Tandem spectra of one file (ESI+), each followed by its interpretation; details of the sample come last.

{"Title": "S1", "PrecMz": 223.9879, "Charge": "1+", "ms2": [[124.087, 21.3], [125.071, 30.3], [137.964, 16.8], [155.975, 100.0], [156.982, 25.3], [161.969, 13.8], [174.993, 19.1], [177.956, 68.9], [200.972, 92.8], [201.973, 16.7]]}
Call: Reads as inorganic or metal-containing ion. tR 7.8 min.

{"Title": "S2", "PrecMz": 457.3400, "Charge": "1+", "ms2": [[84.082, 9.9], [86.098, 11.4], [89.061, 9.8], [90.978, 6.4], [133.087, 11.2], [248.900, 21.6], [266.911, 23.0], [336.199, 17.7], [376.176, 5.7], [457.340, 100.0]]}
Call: By mass alone: 89.061 C4H9O2+, 84.082 C5H10N+. Often a marker: 89.061 (polyethylene glycol unit), 84.082 (lysine or pipecolate immonium); isomers are possible. tR 7.8 min.

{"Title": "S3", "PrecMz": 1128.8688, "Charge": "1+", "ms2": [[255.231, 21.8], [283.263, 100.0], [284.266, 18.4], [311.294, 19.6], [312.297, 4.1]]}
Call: Tentative composition C60H122NO17+. tR 7.1 min.
Assigned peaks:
- 255.231 = C16H31O2+
- 283.263 = C18H35O2+
- 311.294 = C20H39O2+
Structure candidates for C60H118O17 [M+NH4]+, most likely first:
- CCCCCCCCCCCCCCCC(=O)OCCOCCOCCOCCOCCOCCOCCOCCOCCOCCOCCOCCOCCOCCOC(=O)CCCCCCCCCCCCCCC (in silico), p=0.14
- none of these, p=0.86

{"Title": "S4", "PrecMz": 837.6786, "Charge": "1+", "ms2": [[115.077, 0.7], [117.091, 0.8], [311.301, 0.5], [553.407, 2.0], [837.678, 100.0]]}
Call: Tentative composition C48H94NaO9+. tR 7.5 min.
Assigned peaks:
- 117.091 = C6H13O2+
- 553.407 = C30H58NaO7+
- 837.678 = C48H94NaO9+ (precursor)
Structure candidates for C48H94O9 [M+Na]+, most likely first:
- CCCCCCCCCCCCCCCCCC(=O)OCCOCCOCCOCCOCCOCCOC(=O)CCCCCCCCCCCCCCCCC, p=0.12
- none of these, p=0.88

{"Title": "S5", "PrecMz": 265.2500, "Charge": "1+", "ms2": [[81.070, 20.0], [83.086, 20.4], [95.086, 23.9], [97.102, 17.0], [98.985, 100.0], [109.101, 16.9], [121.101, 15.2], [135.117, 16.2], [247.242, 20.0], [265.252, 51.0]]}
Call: Composition C18H33O+; not identified further. tR 7.7 min.
Assigned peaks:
- 81.070 = C6H9+ loss of C12H24O
- 83.086 = C6H11+ loss of C12H22O
- 95.086 = C7H11+ loss of C11H22O
- 97.102 = C7H13+ loss of C11H20O
- 109.101 = C8H13+ loss of C10H20O
- 121.101 = C9H13+ loss of C9H20O
- 135.117 = C10H15+ loss of C8H18O
- 247.242 = C18H31+ loss of H2O
- 265.252 = C18H33O+ (precursor)

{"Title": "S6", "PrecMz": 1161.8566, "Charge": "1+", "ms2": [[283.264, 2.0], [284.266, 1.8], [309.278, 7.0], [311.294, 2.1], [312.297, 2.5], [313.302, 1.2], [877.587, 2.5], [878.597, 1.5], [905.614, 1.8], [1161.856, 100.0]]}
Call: Not annotated. tR 7.2 min.

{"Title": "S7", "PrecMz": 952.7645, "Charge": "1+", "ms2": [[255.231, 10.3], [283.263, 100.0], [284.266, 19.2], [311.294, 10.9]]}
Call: C52H106NO13+; most likely C52H102O13 as [M+NH4]+. No structure assigned. Class: Glycerolipids. tR 7.5 min.
Assigned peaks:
- 255.231 = C16H31O2+
- 283.263 = C18H35O2+
- 311.294 = C20H39O2+
Structure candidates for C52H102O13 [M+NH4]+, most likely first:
- CCCCCCCCCCCCCCCC(=O)OCCOCCOCCOCCOCCOCCOCCOCCOCCOCCOC(=O)CCCCCCCCCCCCCCC, p=0.45
- CCCCCCCCCCCCCCCCCC(=O)OCCOCCOCCOCCOCCOCCOCCOCCOCCOCCOC(=O)CCCCCCCCCCCCC (in silico), p=0.06
- none of these, p=0.49

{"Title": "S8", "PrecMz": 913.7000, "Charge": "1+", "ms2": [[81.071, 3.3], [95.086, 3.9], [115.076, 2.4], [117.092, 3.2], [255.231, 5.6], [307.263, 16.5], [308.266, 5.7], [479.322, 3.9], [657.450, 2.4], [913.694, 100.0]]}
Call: Tentative composition C50H98NaO12+. Another ion of the same compound would help confirm this. tR 7.6 min.
Assigned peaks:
- 95.086 = C7H11+
- 115.076 = C6H11O2+
- 255.231 = C16H31O2+
- 479.322 = C24H47O9+
- 913.694 = C50H98NaO12+ (precursor)

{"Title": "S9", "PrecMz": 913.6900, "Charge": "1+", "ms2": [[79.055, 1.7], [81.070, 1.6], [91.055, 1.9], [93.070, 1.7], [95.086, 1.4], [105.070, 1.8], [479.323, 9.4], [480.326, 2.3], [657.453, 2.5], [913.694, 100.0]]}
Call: Tentative composition C50H98NaO12+. Another ion of the same compound would help confirm this. tR 7.7 min.
Assigned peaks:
- 79.055 = C6H7+
- 81.070 = C6H9+
- 91.055 = C7H7+
- 93.070 = C7H9+
- 95.086 = C7H11+
- 105.070 = C8H9+
- 479.323 = C24H47O9+
- 657.453 = C34H66NaO10+
- 913.694 = C50H98NaO12+ (precursor)

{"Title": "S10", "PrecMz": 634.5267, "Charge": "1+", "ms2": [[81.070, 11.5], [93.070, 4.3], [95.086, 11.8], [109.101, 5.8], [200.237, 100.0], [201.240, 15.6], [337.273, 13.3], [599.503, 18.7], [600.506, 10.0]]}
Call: By mass alone: 109.101 C8H13+, 95.086 C7H11+, 81.070 C6H9+. tR 7.5 min.

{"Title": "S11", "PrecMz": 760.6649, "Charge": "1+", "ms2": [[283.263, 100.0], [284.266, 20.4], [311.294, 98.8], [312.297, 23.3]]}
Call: Likely CCCCCCCCCCCCCCCCCC(=O)OCCOCCOCCOCCOCCOC(=O)CCCCCCCCCCCCCCC or a close isomer (C44H86O8, [M+NH4]+). Class: Glycerolipids. tR 7.6 min.
Assigned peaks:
- 283.263 = C18H35O2+
- 311.294 = C20H39O2+
Structure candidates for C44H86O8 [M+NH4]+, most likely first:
- CCCCCCCCCCCCCCCCCC(=O)OCCOCCOCCOCCOCCOC(=O)CCCCCCCCCCCCCCC, p=0.78
- none of these, p=0.22

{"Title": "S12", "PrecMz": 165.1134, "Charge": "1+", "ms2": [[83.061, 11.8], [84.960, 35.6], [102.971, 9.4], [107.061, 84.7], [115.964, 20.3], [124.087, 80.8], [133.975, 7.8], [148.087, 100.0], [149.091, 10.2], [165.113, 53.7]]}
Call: Tentative composition C8H13N4+. tR 7.8 min.
Assigned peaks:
- 83.061 = C4H7N2+ loss of C4H6N2
- 107.061 = C6H7N2+ loss of C2H6N2
- 124.087 = C6H10N3+ loss of C2H3N
- 148.087 = C8H10N3+ loss of NH3
- 165.113 = C8H13N4+ (precursor)

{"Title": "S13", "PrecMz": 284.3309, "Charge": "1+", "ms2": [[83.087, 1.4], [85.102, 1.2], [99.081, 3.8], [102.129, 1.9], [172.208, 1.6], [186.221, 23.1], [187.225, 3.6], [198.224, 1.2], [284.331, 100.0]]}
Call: Tentative composition C19H42N+. The call may need more than this one scan. tR 7.7 min.
Assigned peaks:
- 186.221 = C12H28N+ loss of C7H14
- 284.331 = C19H42N+ (precursor)

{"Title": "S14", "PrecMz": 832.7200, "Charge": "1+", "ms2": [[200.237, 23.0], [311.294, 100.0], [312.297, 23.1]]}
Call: Tentative composition C48H98NO9+. tR 7.6 min.
Assigned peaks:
- 200.237 = C13H30N+
- 311.294 = C20H39O2+

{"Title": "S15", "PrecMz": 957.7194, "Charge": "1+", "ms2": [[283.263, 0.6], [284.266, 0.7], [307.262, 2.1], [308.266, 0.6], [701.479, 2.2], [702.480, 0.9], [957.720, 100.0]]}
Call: C52H102NaO13+; most likely C52H102O13 as [M+Na]+. No structure assigned. Class: Glycerolipids. Another ion of the same compound would help confirm this. tR 7.6 min.
Assigned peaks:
- 283.263 = C18H35O2+
- 701.479 = C36H70NaO11+
- 957.720 = C52H102NaO13+ (precursor)

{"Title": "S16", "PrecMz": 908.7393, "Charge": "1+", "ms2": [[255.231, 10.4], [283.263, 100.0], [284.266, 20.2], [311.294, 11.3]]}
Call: C50H102NO12+; most likely C50H98O12 as [M+NH4]+. No structure assigned. tR 7.6 min.
Assigned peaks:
- 255.231 = C16H31O2+
- 283.263 = C18H35O2+
- 311.294 = C20H39O2+
Structure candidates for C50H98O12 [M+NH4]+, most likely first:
- CCCCCCCCCCCCCCCC(=O)OCCOCCOCCOCCOCCOCCOCCOCCOCCOC(=O)CCCCCCCCCCCCCCC, p=0.38
- none of these, p=0.62

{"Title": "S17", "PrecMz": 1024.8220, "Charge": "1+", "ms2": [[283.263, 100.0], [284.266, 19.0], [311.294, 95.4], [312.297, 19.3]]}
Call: Tentative composition C56H114NO14+. tR 7.6 min.
Assigned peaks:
- 283.263 = C18H35O2+
- 311.294 = C20H39O2+
Structure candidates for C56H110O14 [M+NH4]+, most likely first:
- CCCCCCCCCCCCCCCCCC(=O)OCCOCCOCCOCCOCCOCCOCCOCCOCCOCCOCCOC(=O)CCCCCCCCCCCCCCC, p=0.53
- none of these, p=0.47

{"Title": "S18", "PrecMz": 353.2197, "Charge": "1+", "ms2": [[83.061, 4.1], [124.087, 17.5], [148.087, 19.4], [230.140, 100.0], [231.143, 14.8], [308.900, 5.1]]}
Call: Reads as magnesium adduct ion (MgC13H35N3O4S+). tR 7.8 min.

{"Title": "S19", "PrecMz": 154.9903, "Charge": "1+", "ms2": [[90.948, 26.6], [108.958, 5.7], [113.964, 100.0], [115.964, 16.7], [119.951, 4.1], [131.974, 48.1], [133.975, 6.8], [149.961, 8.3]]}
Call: Reads as inorganic or metal-containing ion. tR 7.8 min.

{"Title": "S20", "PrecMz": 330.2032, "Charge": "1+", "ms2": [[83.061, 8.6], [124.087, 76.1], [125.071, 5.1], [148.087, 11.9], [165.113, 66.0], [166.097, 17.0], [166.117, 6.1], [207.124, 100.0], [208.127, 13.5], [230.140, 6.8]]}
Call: By mass alone: 166.097 C8H12N3O+, 83.061 C4H7N2+. tR 7.7 min.

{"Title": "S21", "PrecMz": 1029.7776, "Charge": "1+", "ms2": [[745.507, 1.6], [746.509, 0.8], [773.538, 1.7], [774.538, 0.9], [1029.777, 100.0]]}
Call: [M+Na]+ of C56H110O14; a weak lead is CCCCCCCCCCCCCCCCCC(=O)OCCOCCOCCOCCOCCOCCOCCOCCOCCOCCOCCOC(=O)CCCCCCCCCCCCCCC or something close to it. A better scan would help confirm this. tR 7.7 min.
Assigned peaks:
- 745.507 = C38H74NaO12+
- 773.538 = C40H78NaO12+
- 1029.777 = C56H110NaO14+ (precursor)
Structure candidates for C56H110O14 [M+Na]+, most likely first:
- CCCCCCCCCCCCCCCCCC(=O)OCCOCCOCCOCCOCCOCCOCCOCCOCCOCCOCCOC(=O)CCCCCCCCCCCCCCC, p=0.59
- none of these, p=0.41

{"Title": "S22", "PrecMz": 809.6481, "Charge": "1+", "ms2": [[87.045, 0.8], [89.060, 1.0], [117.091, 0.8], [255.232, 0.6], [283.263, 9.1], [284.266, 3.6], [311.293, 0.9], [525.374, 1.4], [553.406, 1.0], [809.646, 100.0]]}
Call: [M+Na]+ of C46H90O9; a weak lead is CCCCCCCCCCCCCCCCCC(=O)OCCOCCOCCOCCOCCOCCOC(=O)CCCCCCCCCCCCCCC or something close to it. Another ion of the same compound would help confirm this. tR 7.1 min.
Assigned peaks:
- 117.091 = C6H13O2+
- 255.232 = C16H31O2+
- 283.263 = C18H35O2+
- 311.293 = C20H39O2+
- 525.374 = C28H54NaO7+
- 553.406 = C30H58NaO7+
- 809.646 = C46H90NaO9+ (precursor)

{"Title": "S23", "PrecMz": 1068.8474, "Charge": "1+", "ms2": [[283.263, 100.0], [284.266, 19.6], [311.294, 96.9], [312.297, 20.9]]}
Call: Likely CCCCCCCCCCCCCCCCCC(=O)OCCOCCOCCOCCOCCOCCOCCOCCOCCOCCOCCOCCOC(=O)CCCCCCCCCCCCCCC or a close isomer (C58H114O15, [M+NH4]+). tR 7.3 min.
Assigned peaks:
- 283.263 = C18H35O2+
- 311.294 = C20H39O2+
Structure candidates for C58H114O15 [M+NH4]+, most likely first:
- CCCCCCCCCCCCCCCCCC(=O)OCCOCCOCCOCCOCCOCCOCCOCCOCCOCCOCCOCCOC(=O)CCCCCCCCCCCCCCC, p=0.74
- none of these, p=0.26

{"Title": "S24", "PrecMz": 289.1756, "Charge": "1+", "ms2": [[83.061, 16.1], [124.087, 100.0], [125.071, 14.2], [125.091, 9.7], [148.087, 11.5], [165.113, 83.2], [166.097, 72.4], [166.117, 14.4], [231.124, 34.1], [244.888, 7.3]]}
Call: By mass alone: 166.097 C8H12N3O+, 148.087 C8H10N3+, 83.061 C4H7N2+. tR 7.8 min.

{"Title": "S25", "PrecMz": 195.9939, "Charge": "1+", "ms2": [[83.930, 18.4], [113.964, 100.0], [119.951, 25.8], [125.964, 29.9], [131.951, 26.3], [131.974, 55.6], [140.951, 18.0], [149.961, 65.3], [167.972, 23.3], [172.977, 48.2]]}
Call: Reads as inorganic or metal-containing ion. tR 7.8 min.

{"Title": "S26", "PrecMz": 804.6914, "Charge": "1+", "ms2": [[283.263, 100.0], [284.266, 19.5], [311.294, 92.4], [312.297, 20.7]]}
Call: Likely CCCCCCCCCCCCCCCCCC(=O)OCCOCCOCCOCCOCCOCCOC(=O)CCCCCCCCCCCCCCC or a close isomer (C46H90O9, [M+NH4]+). tR 7.2 min.
Assigned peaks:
- 283.263 = C18H35O2+
- 311.294 = C20H39O2+
Structure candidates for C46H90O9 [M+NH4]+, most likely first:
- CCCCCCCCCCCCCCCCCC(=O)OCCOCCOCCOCCOCCOCCOC(=O)CCCCCCCCCCCCCCC, p=0.73
- none of these, p=0.27

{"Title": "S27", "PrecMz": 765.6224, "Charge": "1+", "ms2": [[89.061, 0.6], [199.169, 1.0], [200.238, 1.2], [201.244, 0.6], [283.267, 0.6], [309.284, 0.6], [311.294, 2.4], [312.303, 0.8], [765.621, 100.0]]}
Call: Likely CCCCCCCCCCCCCCCCCC(=O)OCCOCCOCCOCCOCCOC(=O)CCCCCCCCCCCCCCC or a close isomer (C44H86O8, [M+Na]+). Class: Glycerolipids. Another ion of the same compound would help confirm this. tR 7.5 min.
Assigned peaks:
- 199.169 = C12H23O2+
- 311.294 = C20H39O2+
- 765.621 = C44H86NaO8+ (precursor)

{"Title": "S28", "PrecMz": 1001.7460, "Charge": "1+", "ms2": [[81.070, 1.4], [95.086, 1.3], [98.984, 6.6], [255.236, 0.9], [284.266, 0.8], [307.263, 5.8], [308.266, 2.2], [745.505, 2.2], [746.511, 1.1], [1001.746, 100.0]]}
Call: By mass alone: 95.086 C7H11+, 81.070 C6H9+. tR 7.5 min.

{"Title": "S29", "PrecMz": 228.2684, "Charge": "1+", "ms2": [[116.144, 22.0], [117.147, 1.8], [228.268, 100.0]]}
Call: Composition C15H34N+; not identified further. Class: Organonitrogen compounds. tR 7.2 min.
Assigned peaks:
- 116.144 = C7H18N+ loss of C8H16
- 228.268 = C15H34N+ (precursor)

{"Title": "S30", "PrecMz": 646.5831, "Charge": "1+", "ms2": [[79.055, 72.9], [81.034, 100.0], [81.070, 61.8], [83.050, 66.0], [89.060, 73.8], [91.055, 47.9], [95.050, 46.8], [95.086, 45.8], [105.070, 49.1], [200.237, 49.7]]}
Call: By mass alone: 105.070 C8H9+, 95.086 C7H11+, 95.050 C6H7O+, 91.055 C7H7+, 89.060 C4H9O2+, 83.050 C5H7O+, 81.070 C6H9+, 81.034 C5H5O+, 79.055 C6H7+. Often a marker: 91.055 (benzyl or tropylium), 89.060 (polyethylene glycol unit); isomers are possible. tR 7.7 min.

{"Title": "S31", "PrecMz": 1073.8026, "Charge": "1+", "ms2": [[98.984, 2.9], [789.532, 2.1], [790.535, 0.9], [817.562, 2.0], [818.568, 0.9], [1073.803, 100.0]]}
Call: [M+Na]+ of C58H114O15; a weak lead is CCCCCCCCCCCCCCCCCC(=O)OCCOCCOCCOCCOCCOCCOCCOCCOCCOCCOCCOCCOC(=O)CCCCCCCCCCCCCCC or something close to it. A better scan would help confirm this. tR 7.4 min.
Assigned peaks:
- 789.532 = C40H78NaO13+
- 817.562 = C42H82NaO13+
- 1073.803 = C58H114NaO15+ (precursor)
Structure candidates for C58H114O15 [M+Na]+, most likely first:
- CCCCCCCCCCCCCCCCCC(=O)OCCOCCOCCOCCOCCOCCOCCOCCOCCOCCOCCOCCOC(=O)CCCCCCCCCCCCCCC, p=0.58
- none of these, p=0.42

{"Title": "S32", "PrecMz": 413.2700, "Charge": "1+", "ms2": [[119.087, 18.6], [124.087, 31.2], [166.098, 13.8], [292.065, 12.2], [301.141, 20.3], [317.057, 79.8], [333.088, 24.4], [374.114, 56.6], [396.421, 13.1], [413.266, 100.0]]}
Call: Unknown. tR 7.8 min.

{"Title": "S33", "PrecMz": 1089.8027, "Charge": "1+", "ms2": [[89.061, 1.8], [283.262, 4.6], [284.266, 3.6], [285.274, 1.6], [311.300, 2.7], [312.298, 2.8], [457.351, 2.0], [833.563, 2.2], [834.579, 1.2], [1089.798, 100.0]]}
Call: No annotation. tR 7.2 min.

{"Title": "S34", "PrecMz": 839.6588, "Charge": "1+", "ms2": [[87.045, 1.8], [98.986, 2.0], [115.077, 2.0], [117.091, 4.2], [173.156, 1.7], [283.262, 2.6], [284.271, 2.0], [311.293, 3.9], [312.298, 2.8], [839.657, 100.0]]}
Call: No confident match or formula. tR 7.3 min.

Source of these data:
Organism: Homo sapiens
Instrument: Q Exactive
Preparation in this study: Dry skin swabs extracted and analysed by LC-MS on a Q Exactive; injection and extraction blanks included.
Clinical group: post rupture
Time: 10 days since placement
Material: skin swab, left hip (dry swab)
Study: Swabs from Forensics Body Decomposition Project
Keywords: Corpse, Swab, Decomposition
